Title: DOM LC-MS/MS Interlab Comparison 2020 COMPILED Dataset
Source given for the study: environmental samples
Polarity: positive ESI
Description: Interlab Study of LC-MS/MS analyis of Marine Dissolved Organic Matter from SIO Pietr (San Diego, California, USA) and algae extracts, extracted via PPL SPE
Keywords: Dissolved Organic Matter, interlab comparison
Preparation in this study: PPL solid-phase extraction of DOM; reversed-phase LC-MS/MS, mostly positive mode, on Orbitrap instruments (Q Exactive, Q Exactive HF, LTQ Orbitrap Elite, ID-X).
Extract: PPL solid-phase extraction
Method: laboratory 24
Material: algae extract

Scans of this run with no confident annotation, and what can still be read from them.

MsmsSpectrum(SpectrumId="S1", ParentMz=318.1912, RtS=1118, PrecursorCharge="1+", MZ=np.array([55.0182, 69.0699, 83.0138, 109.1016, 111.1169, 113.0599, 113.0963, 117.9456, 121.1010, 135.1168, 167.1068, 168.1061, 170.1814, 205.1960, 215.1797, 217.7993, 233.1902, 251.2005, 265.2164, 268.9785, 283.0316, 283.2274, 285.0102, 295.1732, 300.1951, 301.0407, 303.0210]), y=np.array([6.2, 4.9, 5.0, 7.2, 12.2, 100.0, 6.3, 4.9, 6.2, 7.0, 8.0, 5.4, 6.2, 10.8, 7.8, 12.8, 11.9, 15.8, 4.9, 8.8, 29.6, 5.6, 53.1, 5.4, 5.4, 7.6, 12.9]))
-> Tentative composition C15H28NO6+. Another ion of the same compound would help confirm this.

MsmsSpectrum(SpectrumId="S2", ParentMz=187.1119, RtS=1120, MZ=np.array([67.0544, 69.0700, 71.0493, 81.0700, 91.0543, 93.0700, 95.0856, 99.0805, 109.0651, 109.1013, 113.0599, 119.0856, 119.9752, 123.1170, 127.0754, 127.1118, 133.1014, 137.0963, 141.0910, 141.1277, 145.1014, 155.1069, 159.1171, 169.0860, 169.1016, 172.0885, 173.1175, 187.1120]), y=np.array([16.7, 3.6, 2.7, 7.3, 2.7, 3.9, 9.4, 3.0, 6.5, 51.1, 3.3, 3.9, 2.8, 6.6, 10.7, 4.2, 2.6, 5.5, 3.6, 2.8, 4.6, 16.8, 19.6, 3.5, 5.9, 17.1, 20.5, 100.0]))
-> Ion C13H15O+, likely [M+H]+ of C13H14O; structure open.

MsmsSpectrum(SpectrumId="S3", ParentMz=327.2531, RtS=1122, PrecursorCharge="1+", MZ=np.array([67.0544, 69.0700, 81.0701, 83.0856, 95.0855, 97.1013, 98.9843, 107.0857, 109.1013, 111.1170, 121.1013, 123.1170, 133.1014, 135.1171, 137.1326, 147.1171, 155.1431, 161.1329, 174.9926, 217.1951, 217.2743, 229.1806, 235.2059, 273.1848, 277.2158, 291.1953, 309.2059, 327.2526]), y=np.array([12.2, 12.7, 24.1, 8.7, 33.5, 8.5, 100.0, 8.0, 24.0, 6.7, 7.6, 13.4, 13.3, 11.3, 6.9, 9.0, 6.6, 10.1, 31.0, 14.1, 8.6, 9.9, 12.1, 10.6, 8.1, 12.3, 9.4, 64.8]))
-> Composition C19H35O4+; not identified further. Estimated probability 0.99.
Peaks:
- 67.0544 C5H7+
- 69.0700 C5H9+
- 81.0701 C6H9+
- 83.0856 C6H11+
- 95.0855 C7H11+
- 97.1013 C7H13+
- 107.0857 C8H11+
- 109.1013 C8H13+
- 111.1170 C8H15+
- 123.1170 C9H15+
- 133.1014 C10H13+
- 135.1171 C10H15+
- 137.1326 C10H17+
- 147.1171 C11H15+
- 155.1431 C10H19O+
- 161.1329 C12H17+
- 217.1951 C16H25+
- 229.1806 C13H25O3+ (loss of C6H10O)
- 235.2059 C16H27O+ (loss of C3H8O3)
- 277.2158 C18H29O2+ (loss of CH6O2)
- 327.2526 precursor

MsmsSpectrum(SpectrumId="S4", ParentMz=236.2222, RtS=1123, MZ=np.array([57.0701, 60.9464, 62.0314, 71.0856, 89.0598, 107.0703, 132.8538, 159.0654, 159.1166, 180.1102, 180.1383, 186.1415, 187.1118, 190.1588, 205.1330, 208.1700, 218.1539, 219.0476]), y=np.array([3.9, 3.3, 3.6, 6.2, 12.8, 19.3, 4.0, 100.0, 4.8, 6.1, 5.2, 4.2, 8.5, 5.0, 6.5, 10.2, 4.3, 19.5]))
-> Composition C12H30NO3+; not identified further. This scan alone may not settle the call. Much of the strong signal is not assigned to this ion.

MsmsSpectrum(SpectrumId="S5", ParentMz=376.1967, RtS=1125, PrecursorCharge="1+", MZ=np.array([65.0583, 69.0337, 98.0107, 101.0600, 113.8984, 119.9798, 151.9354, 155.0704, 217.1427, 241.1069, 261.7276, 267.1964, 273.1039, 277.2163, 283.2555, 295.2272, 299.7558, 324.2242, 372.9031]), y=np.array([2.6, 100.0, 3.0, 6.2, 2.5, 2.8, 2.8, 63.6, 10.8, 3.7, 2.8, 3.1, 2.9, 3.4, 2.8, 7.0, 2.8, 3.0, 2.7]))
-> Formula candidates: C17H30NO8+ (48% of fragment height). If right, neutral C17H26O8, [M+NH4]+. If C17H30NO8+: fragment formulas: 155.0704 C8H11O3+, 101.0600 C5H9O2+, 69.0337 C4H5O+.

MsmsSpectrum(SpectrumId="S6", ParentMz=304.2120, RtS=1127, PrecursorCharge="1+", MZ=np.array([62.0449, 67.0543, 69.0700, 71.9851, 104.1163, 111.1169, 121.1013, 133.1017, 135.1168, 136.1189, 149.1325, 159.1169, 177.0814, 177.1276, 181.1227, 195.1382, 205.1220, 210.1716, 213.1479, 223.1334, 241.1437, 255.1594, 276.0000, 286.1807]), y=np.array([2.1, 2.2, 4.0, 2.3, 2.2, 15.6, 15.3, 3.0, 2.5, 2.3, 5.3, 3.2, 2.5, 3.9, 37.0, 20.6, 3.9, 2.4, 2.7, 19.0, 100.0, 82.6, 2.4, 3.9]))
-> Ion C15H30NO5+, likely [M+NH4]+ of C15H26O5; structure open. Estimated probability 0.74.
Peaks:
- 69.0700 C5H9+
- 111.1169 C8H15+
- 149.1325 C11H17+
- 195.1382 C12H19O2+
- 223.1334 C13H19O3+ (loss of C2H11NO2)
- 241.1437 C13H21O4+ (loss of C2H9NO)
- 255.1594 C14H23O4+ (loss of CH7NO)

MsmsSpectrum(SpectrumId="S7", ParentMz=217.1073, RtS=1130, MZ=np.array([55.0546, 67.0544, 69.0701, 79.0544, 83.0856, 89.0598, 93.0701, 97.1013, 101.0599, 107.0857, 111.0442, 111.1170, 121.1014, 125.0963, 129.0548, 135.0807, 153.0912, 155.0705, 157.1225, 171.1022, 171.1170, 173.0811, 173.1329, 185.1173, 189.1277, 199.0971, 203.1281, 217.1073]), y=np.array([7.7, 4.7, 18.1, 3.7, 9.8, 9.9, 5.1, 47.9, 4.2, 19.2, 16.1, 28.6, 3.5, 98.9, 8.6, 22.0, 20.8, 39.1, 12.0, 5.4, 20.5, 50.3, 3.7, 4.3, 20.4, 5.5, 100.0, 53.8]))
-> Composition C10H17O5+; not identified further. Estimated probability 0.95.
Peaks:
- 55.0546 C4H7+
- 67.0544 C5H7+
- 69.0701 C5H9+
- 83.0856 C6H11+
- 89.0598 C4H9O2+
- 93.0701 C7H9+
- 97.1013 C7H13+
- 101.0599 C5H9O2+
- 107.0857 C8H11+
- 111.0442 C6H7O2+
- 111.1170 C8H15+
- 125.0963 C8H13O+ (loss of C2H4O4)
- 129.0548 C6H9O3+ (loss of C4H8O2)
- 135.0807 C9H11O+ (loss of CH6O4)
- 153.0912 C9H13O2+ (loss of CH2O2 + H2O)
- 155.0705 C8H11O3+ (loss of C2H6O2)
- 171.1022 C9H15O3+ (loss of CH2O2)
- 173.0811 C8H13O4+ (loss of C2H4O)
- 199.0971 C10H15O4+ (loss of H2O)
- 217.1073 precursor

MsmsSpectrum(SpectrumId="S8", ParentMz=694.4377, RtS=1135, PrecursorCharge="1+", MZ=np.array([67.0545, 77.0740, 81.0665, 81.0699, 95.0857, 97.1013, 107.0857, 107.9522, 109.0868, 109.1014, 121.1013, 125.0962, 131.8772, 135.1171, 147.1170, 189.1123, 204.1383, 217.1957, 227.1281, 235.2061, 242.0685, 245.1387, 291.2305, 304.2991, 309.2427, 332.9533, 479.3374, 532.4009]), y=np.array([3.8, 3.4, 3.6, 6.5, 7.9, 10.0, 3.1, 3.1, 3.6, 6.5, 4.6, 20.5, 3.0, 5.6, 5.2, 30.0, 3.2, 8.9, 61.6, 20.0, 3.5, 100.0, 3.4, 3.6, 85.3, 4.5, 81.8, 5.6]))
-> Fragments with one fitting formula: 147.1170 C11H15+, 135.1171 C10H15+, 125.0962 C8H13O+, 109.1014 C8H13+, 97.1013 C7H13+, 95.0857 C7H11+, 81.0699 C6H9+.

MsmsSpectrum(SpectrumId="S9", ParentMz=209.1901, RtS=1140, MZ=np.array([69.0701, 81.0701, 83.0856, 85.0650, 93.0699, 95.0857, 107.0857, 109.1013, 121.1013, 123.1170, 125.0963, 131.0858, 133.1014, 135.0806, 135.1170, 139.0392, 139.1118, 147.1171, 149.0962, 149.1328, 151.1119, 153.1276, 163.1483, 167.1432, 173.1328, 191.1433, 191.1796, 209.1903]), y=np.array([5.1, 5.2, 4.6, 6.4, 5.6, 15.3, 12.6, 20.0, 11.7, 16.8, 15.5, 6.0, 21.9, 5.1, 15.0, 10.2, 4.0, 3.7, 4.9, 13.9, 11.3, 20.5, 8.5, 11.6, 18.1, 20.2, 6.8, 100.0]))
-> Composition C14H25O+; not identified further. Estimated probability 1.00.
Peaks:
- 69.0701 C5H9+
- 81.0701 C6H9+
- 83.0856 C6H11+
- 85.0650 C5H9O+
- 93.0699 C7H9+
- 95.0857 C7H11+
- 107.0857 C8H11+
- 109.1013 C8H13+
- 123.1170 C9H15+ (loss of C5H10O)
- 125.0963 C8H13O+ (loss of C6H12)
- 135.1170 C10H15+ (loss of C4H10O)
- 139.1118 C9H15O+ (loss of C5H10)
- 147.1171 C11H15+ (loss of C3H10O)
- 149.1328 C11H17+ (loss of C3H8O)
- 151.1119 C10H15O+ (loss of C4H10)
- 153.1276 C10H17O+ (loss of C4H8)
- 163.1483 C12H19+ (loss of C2H6O)
- 167.1432 C11H19O+ (loss of C3H6)
- 191.1796 C14H23+ (loss of H2O)
- 209.1903 precursor

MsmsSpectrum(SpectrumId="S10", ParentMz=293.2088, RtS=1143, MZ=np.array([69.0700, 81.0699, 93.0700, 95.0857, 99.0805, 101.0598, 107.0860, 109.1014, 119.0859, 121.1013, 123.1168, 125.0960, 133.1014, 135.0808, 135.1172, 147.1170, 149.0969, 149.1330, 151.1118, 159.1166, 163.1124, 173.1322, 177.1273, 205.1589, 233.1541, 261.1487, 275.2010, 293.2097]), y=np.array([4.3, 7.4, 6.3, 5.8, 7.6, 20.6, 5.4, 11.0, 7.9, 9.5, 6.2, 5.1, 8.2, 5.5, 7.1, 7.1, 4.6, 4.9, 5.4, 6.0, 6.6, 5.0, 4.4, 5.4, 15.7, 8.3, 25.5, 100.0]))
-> Ion C16H30NaO3+, likely [M+Na]+ of C16H30O3; structure open. Another ion of the same compound would help confirm this. Estimated probability 0.74.
Peaks:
- 69.0700 C5H9+
- 81.0699 C6H9+
- 93.0700 C7H9+
- 95.0857 C7H11+
- 99.0805 C6H11O+
- 101.0598 C5H9O2+
- 107.0860 C8H11+
- 109.1014 C8H13+
- 119.0859 C9H11+
- 123.1168 C9H15+
- 125.0960 C8H13O+
- 133.1014 C10H13+
- 135.0808 C9H11O+
- 135.1172 C10H15+
- 147.1170 C11H15+
- 149.0969 C10H13O+
- 149.1330 C11H17+
- 151.1118 C10H15O+
- 159.1166 C12H15+
- 173.1322 C13H17+
- 205.1589 C14H21O+ (loss of C2H9NaO2)
- 293.2097 precursor

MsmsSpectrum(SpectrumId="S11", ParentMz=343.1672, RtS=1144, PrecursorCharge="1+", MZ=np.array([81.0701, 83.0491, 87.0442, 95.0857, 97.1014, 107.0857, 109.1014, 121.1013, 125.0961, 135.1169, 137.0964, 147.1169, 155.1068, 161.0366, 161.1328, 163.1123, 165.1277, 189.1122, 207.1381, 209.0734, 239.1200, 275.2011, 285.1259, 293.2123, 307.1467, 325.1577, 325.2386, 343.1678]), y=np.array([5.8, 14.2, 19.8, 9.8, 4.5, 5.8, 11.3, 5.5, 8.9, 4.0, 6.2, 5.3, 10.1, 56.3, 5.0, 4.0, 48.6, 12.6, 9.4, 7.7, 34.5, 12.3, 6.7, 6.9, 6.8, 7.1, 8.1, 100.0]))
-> Neutral losses: H2O to 325.1577, 2 H2O to 307.1467. Formula candidates: C17H28O5P+ (88% of fragment height); C18H28ClO4+ (92% of fragment height). If C17H28O5P+: assigned ions: 325.1577 C17H26O4P+, 307.1467 C17H24O3P+, 285.1259 C14H22O4P+, 207.1381 C13H19O2+, 165.1277 C11H17O+, 163.1123 C11H15O+, 161.1328 C12H17+, 161.0366 C6H10O3P+, 155.1068 C9H15O2+, 147.1169 C11H15+, 137.0964 C9H13O+, 135.1169 C10H15+, 125.0961 C8H13O+, 109.1014 C8H13+, 107.0857 C8H11+, 97.1014 C7H13+, 95.0857 C7H11+, 87.0442 C4H7O2+, 83.0491 C5H7O+, 81.0701 C6H9+.

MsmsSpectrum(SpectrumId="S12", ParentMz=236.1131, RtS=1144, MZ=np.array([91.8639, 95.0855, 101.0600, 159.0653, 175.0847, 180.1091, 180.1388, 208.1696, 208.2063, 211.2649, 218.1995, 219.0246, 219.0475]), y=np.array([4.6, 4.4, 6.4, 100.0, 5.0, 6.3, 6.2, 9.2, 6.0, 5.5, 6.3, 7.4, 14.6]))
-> Tentative composition C9H18NO6+. Estimated probability 0.79.
Ranked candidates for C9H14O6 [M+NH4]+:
- triacetin, CC(=O)OCC(COC(C)=O)OC(C)=O: 34%
- something else: 66%
Peaks:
- 95.0855 C7H11+
- 101.0600 C5H9O2+
- 159.0653 C7H11O4+ (loss of C2H7NO2)

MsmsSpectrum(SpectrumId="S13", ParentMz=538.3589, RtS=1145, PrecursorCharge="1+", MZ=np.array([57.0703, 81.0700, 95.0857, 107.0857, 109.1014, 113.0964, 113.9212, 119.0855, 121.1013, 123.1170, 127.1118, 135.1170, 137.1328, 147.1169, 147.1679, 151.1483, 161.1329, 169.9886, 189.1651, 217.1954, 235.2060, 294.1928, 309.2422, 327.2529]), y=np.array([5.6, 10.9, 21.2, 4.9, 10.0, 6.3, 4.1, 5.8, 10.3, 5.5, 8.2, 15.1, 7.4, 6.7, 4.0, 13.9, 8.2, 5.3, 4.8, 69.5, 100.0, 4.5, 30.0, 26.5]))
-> Ion C26H52NO10+, likely [M+NH4]+ of C26H48O10; structure open. Estimated probability 0.77.
Peaks:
- 57.0703 C4H9+
- 81.0700 C6H9+
- 95.0857 C7H11+
- 107.0857 C8H11+
- 109.1014 C8H13+
- 113.0964 C7H13O+
- 119.0855 C9H11+
- 123.1170 C9H15+
- 127.1118 C8H15O+
- 135.1170 C10H15+
- 137.1328 C10H17+
- 147.1169 C11H15+
- 151.1483 C11H19+
- 161.1329 C12H17+
- 217.1954 C16H25+
- 235.2060 C16H27O+
- 327.2529 C19H35O4+

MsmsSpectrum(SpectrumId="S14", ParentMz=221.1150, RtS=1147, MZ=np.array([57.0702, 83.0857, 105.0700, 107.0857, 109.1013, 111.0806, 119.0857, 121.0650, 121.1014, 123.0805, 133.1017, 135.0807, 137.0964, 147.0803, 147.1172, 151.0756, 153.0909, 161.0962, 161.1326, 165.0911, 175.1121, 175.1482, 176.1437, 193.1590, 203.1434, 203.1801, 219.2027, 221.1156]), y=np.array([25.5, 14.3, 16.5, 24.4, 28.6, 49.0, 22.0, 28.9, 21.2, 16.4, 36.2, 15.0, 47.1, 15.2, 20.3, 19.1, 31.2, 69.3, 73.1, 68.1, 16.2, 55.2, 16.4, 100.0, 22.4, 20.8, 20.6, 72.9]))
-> Tentative composition C11H18NaO3+. Estimated probability 0.65.
Peaks:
- 57.0702 C4H9+
- 83.0857 C6H11+
- 105.0700 C8H9+
- 107.0857 C8H11+
- 109.1013 C8H13+
- 111.0806 C7H11O+
- 119.0857 C9H11+
- 121.0650 C8H9O+
- 123.0805 C8H11O+ (loss of C3H7NaO2)
- 133.1017 C10H13+ (loss of CH5NaO3)
- 135.0807 C9H11O+ (loss of C2H7NaO2)
- 137.0964 C9H13O+ (loss of C2H5NaO2)
- 147.0803 C10H11O+ (loss of CH7NaO2)
- 147.1172 C11H15+ (loss of H3NaO3)
- 151.0756 C9H11O2+ (loss of C2H7NaO)
- 153.0909 C9H13O2+ (loss of C2H5NaO)
- 161.0962 C11H13O+ (loss of H5NaO2)
- 165.0911 C10H13O2+ (loss of CH5NaO)
- 221.1156 precursor

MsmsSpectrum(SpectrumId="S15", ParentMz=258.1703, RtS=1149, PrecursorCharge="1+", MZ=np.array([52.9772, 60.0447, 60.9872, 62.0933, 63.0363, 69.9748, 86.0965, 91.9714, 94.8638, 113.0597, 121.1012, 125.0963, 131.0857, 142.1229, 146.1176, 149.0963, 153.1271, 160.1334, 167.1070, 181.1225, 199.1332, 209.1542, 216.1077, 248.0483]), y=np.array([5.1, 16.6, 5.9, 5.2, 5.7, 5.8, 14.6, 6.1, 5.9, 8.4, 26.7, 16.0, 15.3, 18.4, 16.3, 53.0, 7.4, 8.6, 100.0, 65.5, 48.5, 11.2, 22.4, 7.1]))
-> Tentative composition C13H24NO4+. Estimated probability 0.79.
Peaks:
- 113.0597 C6H9O2+
- 125.0963 C8H13O+
- 131.0857 C10H11+
- 149.0963 C10H13O+
- 153.1271 C10H17O+
- 160.1334 C8H18NO2+ (loss of C5H6O2)
- 167.1070 C10H15O2+ (loss of C3H9NO2)
- 181.1225 C11H17O2+ (loss of C2H7NO2)
- 199.1332 C11H19O3+ (loss of C2H5NO)

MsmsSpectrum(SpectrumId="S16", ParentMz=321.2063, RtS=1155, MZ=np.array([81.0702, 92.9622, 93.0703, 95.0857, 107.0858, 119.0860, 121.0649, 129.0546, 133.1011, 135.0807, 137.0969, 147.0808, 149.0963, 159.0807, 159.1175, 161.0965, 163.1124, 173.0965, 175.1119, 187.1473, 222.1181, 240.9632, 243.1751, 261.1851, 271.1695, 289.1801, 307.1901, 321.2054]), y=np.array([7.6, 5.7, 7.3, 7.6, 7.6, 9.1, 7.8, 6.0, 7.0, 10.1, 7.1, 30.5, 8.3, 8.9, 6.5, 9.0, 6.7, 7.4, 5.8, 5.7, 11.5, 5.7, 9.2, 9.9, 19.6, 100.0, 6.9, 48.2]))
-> Ion C19H29O4+, likely [M+H]+ of C19H28O4; structure open. Estimated probability 0.84.
Peaks:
- 81.0702 C6H9+
- 93.0703 C7H9+
- 95.0857 C7H11+
- 107.0858 C8H11+
- 119.0860 C9H11+
- 121.0649 C8H9O+
- 129.0546 C6H9O3+
- 133.1011 C10H13+
- 135.0807 C9H11O+
- 137.0969 C9H13O+
- 147.0808 C10H11O+
- 149.0963 C10H13O+
- 159.0807 C11H11O+
- 159.1175 C12H15+
- 161.0965 C11H13O+
- 163.1124 C11H15O+
- 173.0965 C12H13O+
- 175.1119 C12H15O+
- 243.1751 C17H23O+ (loss of C2H6O3)
- 261.1851 C17H25O2+ (loss of C2H4O2)
- 271.1695 C18H23O2+ (loss of CH6O2)
- 289.1801 C18H25O3+ (loss of CH4O)
- 307.1901 C18H27O4+ (loss of CH2)
- 321.2054 precursor

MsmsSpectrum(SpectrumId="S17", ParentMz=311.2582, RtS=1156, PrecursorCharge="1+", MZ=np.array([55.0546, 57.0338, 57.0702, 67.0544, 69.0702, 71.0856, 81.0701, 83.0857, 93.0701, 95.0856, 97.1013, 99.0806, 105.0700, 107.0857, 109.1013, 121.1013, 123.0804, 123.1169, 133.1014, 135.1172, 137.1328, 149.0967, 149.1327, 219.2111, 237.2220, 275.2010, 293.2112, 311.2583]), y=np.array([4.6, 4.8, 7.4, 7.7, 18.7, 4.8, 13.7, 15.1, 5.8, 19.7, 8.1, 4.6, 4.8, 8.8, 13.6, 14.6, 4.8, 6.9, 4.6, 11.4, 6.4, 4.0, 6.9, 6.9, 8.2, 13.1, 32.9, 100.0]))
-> Composition C19H35O3+; not identified further. Estimated probability 1.00.
Peaks:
- 55.0546 C4H7+
- 57.0338 C3H5O+
- 57.0702 C4H9+
- 67.0544 C5H7+
- 69.0702 C5H9+
- 71.0856 C5H11+
- 81.0701 C6H9+
- 83.0857 C6H11+
- 93.0701 C7H9+
- 95.0856 C7H11+
- 97.1013 C7H13+
- 99.0806 C6H11O+
- 105.0700 C8H9+
- 107.0857 C8H11+
- 109.1013 C8H13+
- 123.0804 C8H11O+
- 123.1169 C9H15+
- 133.1014 C10H13+
- 135.1172 C10H15+
- 137.1328 C10H17+
- 149.0967 C10H13O+
- 149.1327 C11H17+
- 219.2111 C16H27+ (loss of C3H8O3)
- 237.2220 C16H29O+ (loss of C3H6O2)
- 311.2583 precursor

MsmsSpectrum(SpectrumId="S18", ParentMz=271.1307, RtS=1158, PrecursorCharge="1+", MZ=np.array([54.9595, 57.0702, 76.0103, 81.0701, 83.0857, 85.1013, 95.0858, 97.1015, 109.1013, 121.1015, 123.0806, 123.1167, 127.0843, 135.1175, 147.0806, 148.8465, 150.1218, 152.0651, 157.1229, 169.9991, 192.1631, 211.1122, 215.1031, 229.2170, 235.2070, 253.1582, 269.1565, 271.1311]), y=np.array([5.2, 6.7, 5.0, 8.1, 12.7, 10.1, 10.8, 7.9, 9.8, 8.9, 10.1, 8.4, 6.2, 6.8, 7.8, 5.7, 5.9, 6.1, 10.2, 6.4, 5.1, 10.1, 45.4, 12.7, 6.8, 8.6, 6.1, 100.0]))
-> Composition C15H20NaO3+; not identified further. Another ion of the same compound would help confirm this.

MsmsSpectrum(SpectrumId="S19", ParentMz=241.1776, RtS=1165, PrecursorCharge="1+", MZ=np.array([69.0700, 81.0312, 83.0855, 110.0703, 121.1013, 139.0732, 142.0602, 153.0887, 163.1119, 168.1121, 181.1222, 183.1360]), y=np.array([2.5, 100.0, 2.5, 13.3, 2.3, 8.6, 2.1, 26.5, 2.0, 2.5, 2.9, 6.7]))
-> Ion C12H26NaO3+, likely [M+Na]+ of C12H26O3; structure open. Another ion of the same compound would help confirm this. Estimated probability 0.88.
Peaks:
- 81.0312 C3H6NaO+
- 139.0732 C6H12NaO2+
- 153.0887 C7H14NaO2+ (loss of C5H12O)
- 183.1360 C9H20NaO2+ (loss of C3H6O)
